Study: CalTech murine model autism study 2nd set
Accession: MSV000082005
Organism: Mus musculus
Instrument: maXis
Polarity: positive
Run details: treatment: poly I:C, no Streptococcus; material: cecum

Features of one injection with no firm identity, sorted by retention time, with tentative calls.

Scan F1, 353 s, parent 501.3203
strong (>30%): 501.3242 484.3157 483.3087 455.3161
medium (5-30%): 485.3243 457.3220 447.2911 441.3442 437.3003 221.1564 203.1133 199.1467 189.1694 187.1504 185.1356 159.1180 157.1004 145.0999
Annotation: Ion formula C30H45O6+; adduct and structure open. A better scan would help confirm this.

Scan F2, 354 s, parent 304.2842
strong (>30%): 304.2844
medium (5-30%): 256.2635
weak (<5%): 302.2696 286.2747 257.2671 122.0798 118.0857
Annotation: [M+H]+ of C17H37NO3; a weak lead is N,N-bis(2-hydroxyethyl)tridecan-1-amine oxide, CCCCCCCCCCCCC[N+]([O-])(CCO)CCO or something close to it. Class: Organonitrogen compounds.
Structure candidates for C17H37NO3 [M+H]+, most likely first: N,N-bis(2-hydroxyethyl)tridecan-1-amine oxide, CCCCCCCCCCCCC[N+]([O-])(CCO)CCO (0.40) | other (0.60)
Peak formulas, by exact mass: 304.2844: C17H38NO3+ (precursor) | 286.2747: C17H36NO2+ loss of H2O | 256.2635: C16H34NO+ loss of CH4O2 | 118.0857: C5H12NO2+ loss of C12H26O

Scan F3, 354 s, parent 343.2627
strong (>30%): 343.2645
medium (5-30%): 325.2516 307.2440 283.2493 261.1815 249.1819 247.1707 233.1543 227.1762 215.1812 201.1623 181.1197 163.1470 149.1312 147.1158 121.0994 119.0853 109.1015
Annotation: Ion formula C23H35O2+; adduct and structure open.

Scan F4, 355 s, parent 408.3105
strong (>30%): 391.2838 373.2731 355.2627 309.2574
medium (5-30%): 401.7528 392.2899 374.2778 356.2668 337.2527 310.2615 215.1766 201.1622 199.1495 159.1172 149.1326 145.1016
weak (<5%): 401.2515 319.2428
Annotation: Tentatively 12-Ketolithocholic acid, CC(CCC(=O)O)C1CCC2C3CCC4CC(O)CCC4(C)C3CC(=O)C12C (C24H38O4, [M+NH4]+). Class: Steroids and steroid derivatives.
Structure candidates for C24H38O4 [M+NH4]+, most likely first: 12-Ketolithocholic acid, CC(CCC(=O)O)C1CCC2C3CCC4CC(O)CCC4(C)C3CC(=O)C12C (0.56) | 7beta-Hydroxy-12-oxo-5beta-cholan-24-oic Acid, CC(CCC(=O)O)C1CCC2C3C(O)CC4CCCCC4(C)C3CC(=O)C12C (0.07) | 3a,7k-chenodeoxy-cholic-acid, CC(CCC(=O)O)C1CCC2C3C(=O)CC4CC(O)CCC4(C)C3CCC12C (0.06) | other (0.31)
Peak formulas, by exact mass: 391.2838: C24H39O4+ loss of NH3 | 373.2731: C24H37O3+ loss of H2O + NH3 | 355.2627: C24H35O2+ loss of 2 H2O + NH3 | 337.2527: C24H33O+ loss of H9NO3 | 319.2428: C24H31+ loss of H11NO4 | 309.2574: C23H33+ loss of CH9NO4 | 159.1172: C12H15+ | 149.1326: C11H17+ | 145.1016: C11H13+

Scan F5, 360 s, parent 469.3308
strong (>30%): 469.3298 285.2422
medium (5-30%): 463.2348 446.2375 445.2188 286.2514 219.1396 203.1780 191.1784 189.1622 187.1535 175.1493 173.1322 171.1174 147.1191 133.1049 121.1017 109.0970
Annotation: Ion formula C30H45O4+; adduct and structure open.

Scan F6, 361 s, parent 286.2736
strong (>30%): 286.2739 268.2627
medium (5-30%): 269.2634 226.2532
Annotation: Ion C17H36NO2+, likely [M+H]+ of C17H35NO2; structure open. A better scan would help confirm this.
Peak formulas, by exact mass: 286.2739: C17H36NO2+ (precursor) | 268.2627: C17H34NO+ loss of H2O | 226.2532: C15H32N+ loss of C2H4O2

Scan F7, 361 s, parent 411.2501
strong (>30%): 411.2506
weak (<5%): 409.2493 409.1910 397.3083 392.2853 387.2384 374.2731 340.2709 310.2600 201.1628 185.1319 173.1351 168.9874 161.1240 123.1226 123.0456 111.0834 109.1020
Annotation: Ion formula probably C24H36NaO4+.

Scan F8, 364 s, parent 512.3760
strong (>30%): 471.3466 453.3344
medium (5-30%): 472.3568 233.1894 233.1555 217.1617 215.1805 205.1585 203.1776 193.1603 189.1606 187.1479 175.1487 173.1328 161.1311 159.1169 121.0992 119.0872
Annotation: By mass alone: 173.1328 C13H17+, 159.1169 C12H15+. Formula: undetermined. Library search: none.

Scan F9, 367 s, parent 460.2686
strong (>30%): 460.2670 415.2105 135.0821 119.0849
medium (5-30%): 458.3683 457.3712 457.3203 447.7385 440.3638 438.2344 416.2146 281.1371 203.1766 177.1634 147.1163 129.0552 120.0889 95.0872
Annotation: Ion formula probably C26H38NO6+.
Peak formulas, by exact mass: 460.2670: C26H38NO6+ (precursor) | 415.2105: C24H31O6+ loss of C2H7N | 177.1634: C13H21+ | 147.1163: C11H15+ | 129.0552: C6H9O3+ | 119.0849: C9H11+

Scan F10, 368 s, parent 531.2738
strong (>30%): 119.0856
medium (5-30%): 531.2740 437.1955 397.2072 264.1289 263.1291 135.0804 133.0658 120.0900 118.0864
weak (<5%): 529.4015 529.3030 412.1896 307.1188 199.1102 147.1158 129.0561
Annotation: By mass alone: 135.0804 C9H11O+, 119.0856 C9H11+, 118.0864 C5H12NO2+. Formula: undetermined. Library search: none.

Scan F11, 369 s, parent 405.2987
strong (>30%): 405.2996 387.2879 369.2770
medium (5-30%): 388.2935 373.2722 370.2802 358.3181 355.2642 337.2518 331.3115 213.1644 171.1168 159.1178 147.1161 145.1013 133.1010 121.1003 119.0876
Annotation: Ion formula C25H41O4+; adduct and structure open. A better scan would help confirm this.
Peak formulas, by exact mass: 405.2996: C25H41O4+ (precursor) | 387.2879: C25H39O3+ loss of H2O | 355.2642: C24H35O2+ loss of CH6O2 | 337.2518: C24H33O+ loss of CH8O3 | 213.1644: C16H21+ loss of C9H20O4 | 171.1168: C13H15+ | 159.1178: C12H15+ | 147.1161: C11H15+ | 145.1013: C11H13+ | 133.1010: C10H13+ | 121.1003: C9H13+

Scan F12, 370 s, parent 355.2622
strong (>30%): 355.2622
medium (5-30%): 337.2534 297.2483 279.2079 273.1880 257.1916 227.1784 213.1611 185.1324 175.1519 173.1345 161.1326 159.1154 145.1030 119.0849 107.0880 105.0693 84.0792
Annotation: By mass alone: 161.1326 C12H17+, 105.0693 C8H9+. Formula: undetermined. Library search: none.

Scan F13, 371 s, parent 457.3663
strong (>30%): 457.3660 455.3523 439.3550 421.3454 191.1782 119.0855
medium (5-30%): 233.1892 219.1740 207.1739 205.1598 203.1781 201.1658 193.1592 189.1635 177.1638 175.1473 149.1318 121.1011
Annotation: Ion formula C30H49O3+; adduct and structure open.
Peak formulas, by exact mass: 457.3660: C30H49O3+ (precursor) | 421.3454: C30H45O+ loss of 2 H2O | 233.1892: C16H25O+ | 219.1740: C15H23O+ | 207.1739: C14H23O+ | 193.1592: C13H21O+ | 189.1635: C14H21+ | 177.1638: C13H21+ | 175.1473: C13H19+ | 149.1318: C11H17+ | 121.1011: C9H13+ | 119.0855: C9H11+

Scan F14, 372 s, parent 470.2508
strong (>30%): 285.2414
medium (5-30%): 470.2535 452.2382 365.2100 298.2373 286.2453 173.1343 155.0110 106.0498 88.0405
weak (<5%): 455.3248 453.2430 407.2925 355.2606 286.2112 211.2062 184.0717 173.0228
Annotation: Tentatively the lipid LPS 14:0 (C20H40NO9P, [M+H]+).
Peak formulas, by exact mass: 470.2535: C20H41NO9P+ (precursor) | 365.2100: C17H34O6P+ loss of C3H7NO3 | 355.2606: C17H40O5P+ loss of C3HNO4 | 298.2373: C17H32NO3+ loss of C3H9O6P | 285.2414: C17H33O3+ loss of C3H8NO6P | 155.0110: C3H8O5P+ | 106.0498: C3H8NO3+

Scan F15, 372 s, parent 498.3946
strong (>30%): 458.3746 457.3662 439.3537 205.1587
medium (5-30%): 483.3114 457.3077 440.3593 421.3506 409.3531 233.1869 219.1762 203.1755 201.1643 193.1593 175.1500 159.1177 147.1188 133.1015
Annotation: Ion formula probably C32H52NO3+. Another ion of the same compound would help confirm this.

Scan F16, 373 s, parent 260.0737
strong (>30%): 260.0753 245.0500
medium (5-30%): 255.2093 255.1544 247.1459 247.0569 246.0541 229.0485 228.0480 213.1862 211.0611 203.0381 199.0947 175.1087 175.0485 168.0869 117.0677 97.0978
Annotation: Ion C14H14NO2S+, likely [M+H]+ of C14H13NO2S; structure open. A better scan would help confirm this.
Peak formulas, by exact mass: 260.0753: C14H14NO2S+ (precursor) | 245.0500: C13H11NO2S+• | 228.0480: C13H10NOS+ loss of CH4O

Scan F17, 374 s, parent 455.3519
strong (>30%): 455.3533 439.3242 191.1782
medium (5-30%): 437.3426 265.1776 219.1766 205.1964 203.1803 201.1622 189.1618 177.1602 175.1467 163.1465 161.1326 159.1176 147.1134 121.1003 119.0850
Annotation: Ion formula C30H47O3+; adduct and structure open.

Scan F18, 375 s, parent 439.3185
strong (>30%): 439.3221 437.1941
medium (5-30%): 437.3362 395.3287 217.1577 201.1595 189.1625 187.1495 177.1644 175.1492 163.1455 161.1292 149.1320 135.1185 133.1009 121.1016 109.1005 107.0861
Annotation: By mass alone: 149.1320 C11H17+, 133.1009 C10H13+, 121.1016 C9H13+, 107.0861 C8H11+. Formula: undetermined. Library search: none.

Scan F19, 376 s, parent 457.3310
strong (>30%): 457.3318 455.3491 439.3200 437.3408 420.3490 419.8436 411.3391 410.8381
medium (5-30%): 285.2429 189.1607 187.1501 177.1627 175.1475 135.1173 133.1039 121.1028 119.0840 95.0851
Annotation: Ion formula probably C29H45O4+. Much of the strong signal is not assigned to this ion.

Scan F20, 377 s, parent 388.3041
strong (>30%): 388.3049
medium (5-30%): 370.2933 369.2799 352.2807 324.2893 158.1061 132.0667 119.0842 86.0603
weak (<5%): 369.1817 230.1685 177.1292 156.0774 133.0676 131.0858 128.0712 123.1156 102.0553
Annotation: Ion formula probably C21H42NO5+. A better scan would help confirm this.

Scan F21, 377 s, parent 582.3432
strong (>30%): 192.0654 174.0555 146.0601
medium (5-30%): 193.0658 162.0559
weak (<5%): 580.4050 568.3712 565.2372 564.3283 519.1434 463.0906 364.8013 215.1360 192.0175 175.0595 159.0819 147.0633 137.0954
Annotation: Ion formula probably C34H48NO7+.
Peak formulas, by exact mass: 192.0654: C10H10NO3+ | 174.0555: C10H8NO2+ | 162.0559: C9H8NO2+ | 146.0601: C9H8NO+

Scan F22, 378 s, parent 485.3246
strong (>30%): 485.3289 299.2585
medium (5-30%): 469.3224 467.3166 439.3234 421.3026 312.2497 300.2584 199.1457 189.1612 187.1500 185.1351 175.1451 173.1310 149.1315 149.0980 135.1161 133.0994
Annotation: Ion formula probably C30H45O5+.
Peak formulas, by exact mass: 485.3289: C30H45O5+ (precursor) | 467.3166: C30H43O4+ loss of H2O | 299.2585: C18H35O3+ loss of C12H10O2 | 135.1161: C10H15+

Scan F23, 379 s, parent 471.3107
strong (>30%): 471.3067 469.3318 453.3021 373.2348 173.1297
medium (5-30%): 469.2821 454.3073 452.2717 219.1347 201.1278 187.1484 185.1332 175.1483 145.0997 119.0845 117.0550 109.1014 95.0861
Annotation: Neutral losses: H2O to 453.3021. By mass alone: 117.0550 C5H9O3+, 109.1014 C8H13+, 95.0861 C7H11+. Formula: undetermined. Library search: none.

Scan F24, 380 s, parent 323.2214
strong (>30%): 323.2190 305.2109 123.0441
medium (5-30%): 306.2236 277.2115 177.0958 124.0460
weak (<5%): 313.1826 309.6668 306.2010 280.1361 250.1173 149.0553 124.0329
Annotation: Ion C19H31O4+, likely [M+H]+ of C19H30O4; structure open.
Structure candidates for C19H30O4 [M+H]+, most likely first: 1-(3,5-dihydroxyphenyl)-12-hydroxytridecan-2-one, CC(O)CCCCCCCCCC(=O)Cc1cc(O)cc(O)c1 (0.08) | O=C(O)CCCCCCCCCCCCc1ccc(O)c(O)c1 (in silico) (0.03) | other (0.89)
Peak formulas, by exact mass: 323.2190: C19H31O4+ (precursor) | 305.2109: C19H29O3+ loss of H2O | 123.0441: C7H7O2+

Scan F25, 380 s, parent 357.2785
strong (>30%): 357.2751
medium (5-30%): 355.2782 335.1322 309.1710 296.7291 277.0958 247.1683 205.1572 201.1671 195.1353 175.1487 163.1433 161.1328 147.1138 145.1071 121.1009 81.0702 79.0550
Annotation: By mass alone: 161.1328 C12H17+, 121.1009 C9H13+, 81.0702 C6H9+. Formula: undetermined. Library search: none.
